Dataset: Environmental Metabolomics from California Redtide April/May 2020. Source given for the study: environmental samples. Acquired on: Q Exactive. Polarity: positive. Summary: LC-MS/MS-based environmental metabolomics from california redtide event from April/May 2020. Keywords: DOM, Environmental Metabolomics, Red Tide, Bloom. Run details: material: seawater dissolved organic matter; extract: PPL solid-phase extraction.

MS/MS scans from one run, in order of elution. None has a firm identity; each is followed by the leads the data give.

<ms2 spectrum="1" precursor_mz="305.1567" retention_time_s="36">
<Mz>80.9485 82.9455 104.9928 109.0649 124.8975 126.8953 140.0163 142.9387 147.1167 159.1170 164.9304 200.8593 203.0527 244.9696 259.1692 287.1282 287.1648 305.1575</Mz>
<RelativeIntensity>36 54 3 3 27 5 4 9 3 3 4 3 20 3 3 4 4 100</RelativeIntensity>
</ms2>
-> Small ions: 159.1170 C12H15+, 109.0649 C7H9O+.

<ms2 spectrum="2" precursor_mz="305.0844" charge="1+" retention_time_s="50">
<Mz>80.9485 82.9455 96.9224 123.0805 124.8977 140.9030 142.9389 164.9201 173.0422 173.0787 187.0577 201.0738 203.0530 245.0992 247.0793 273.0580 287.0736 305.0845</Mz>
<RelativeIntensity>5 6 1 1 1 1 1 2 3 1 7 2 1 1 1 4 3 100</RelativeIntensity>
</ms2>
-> Ion formula probably C10H18NaO9+. Estimated probability 0.60.
Peak formulas, by exact mass: 173.0422 = C5H10NaO5+; 173.0787 = C6H14NaO4+; 187.0577 = C6H12NaO5+; 201.0738 = C7H14NaO5+; 203.0530 = C6H12NaO6+; 247.0793 = C8H16NaO7+; 273.0580 = C9H14NaO8+; 287.0736 = C10H16NaO8+; 305.0845 = precursor

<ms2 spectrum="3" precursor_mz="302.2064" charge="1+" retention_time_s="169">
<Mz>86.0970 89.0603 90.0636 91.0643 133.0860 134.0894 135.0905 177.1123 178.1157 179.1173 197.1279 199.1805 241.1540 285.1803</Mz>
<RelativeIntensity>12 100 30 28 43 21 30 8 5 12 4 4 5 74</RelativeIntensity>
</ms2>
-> Ion formula probably C14H28N3O4+. A better scan would help confirm this.

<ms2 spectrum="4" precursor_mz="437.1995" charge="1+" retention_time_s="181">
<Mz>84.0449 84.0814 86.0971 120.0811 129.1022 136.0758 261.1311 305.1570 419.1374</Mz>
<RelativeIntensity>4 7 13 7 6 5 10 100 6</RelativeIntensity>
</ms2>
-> Small ions: 136.0758 C8H10NO+, 129.1022 C6H13N2O+, 120.0811 C8H10N+, 86.0971 C5H12N+, 84.0814 C5H10N+.

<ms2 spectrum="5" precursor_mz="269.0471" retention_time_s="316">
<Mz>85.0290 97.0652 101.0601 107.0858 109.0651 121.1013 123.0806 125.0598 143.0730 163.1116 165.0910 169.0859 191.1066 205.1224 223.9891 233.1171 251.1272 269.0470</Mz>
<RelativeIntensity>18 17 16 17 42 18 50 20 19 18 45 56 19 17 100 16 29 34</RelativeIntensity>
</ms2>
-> Losses from the precursor: C2H7N to 223.9891. Small ions: 125.0598 C7H9O2+, 109.0651 C7H9O+, 107.0858 C8H11+, 101.0601 C5H9O2+, 97.0652 C6H9O+, 85.0290 C4H5O2+.

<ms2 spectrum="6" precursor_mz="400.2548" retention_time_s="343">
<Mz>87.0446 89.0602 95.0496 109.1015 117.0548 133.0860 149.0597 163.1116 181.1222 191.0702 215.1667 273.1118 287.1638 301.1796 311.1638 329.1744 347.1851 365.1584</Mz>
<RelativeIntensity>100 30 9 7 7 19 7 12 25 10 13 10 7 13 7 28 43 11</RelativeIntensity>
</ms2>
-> Small ions: 163.1116 C11H15O+, 117.0548 C5H9O3+, 109.1015 C8H13+, 95.0496 C6H7O+, 89.0602 C4H9O2+, 87.0446 C4H7O2+.

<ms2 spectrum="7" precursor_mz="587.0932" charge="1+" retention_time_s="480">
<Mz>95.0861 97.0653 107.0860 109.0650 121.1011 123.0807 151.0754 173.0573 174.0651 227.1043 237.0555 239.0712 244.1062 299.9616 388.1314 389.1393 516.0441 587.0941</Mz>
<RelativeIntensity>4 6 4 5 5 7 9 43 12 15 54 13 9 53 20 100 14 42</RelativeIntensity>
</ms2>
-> Small ions: 109.0650 C7H9O+, 97.0653 C6H9O+.

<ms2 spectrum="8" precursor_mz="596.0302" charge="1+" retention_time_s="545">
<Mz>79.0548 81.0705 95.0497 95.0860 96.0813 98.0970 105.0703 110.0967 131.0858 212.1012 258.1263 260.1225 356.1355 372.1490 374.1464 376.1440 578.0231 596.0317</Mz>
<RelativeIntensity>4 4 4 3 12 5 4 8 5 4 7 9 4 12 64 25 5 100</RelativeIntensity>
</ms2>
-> Small ions: 131.0858 C10H11+, 110.0967 C7H12N+, 105.0703 C8H9+, 98.0970 C6H12N+, 96.0813 C6H10N+, 95.0860 C7H11+, 95.0497 C6H7O+, 81.0705 C6H9+, 79.0548 C6H7+.

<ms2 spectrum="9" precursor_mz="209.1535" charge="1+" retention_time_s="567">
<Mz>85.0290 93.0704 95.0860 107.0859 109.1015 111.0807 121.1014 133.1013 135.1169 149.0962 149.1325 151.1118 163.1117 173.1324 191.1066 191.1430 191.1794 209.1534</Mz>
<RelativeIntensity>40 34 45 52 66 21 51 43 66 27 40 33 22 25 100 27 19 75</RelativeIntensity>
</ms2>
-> The ion is C13H21O2+. Estimated probability 1.00.
Peak formulas, by exact mass: 85.0290 = C4H5O2+; 93.0704 = C7H9+; 95.0860 = C7H11+; 107.0859 = C8H11+; 109.1015 = C8H13+; 111.0807 = C7H11O+; 149.0962 = C10H13O+; 149.1325 = C11H17+; 151.1118 = C10H15O+; 163.1117 = C11H15O+; 173.1324 = C13H17+; 191.1430 = C13H19O+; 209.1534 = precursor

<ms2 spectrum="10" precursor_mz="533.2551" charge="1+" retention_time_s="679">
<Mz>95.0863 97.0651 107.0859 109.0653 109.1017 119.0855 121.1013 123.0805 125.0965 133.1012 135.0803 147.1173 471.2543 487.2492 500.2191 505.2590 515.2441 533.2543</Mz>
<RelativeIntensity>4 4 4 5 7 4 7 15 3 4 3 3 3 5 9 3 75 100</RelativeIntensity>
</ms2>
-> Ion formula probably C33H33N4O3+. Estimated probability 0.51.
Peak formulas, by exact mass: 95.0863 = C7H11+; 97.0651 = C6H9O+; 107.0859 = C8H11+; 109.0653 = C7H9O+; 109.1017 = C8H13+; 119.0855 = C9H11+; 147.1173 = C11H15+; 487.2492 = C32H31N4O+; 515.2441 = C33H31N4O2+; 533.2543 = precursor

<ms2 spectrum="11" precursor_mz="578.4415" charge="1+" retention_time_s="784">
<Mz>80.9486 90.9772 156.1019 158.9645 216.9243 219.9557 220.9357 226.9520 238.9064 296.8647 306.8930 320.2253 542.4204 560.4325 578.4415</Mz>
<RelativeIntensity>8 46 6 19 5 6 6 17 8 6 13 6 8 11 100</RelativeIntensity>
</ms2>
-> Losses from the precursor: H2O to 560.4325. Small ions: 156.1019 C8H14NO2+.
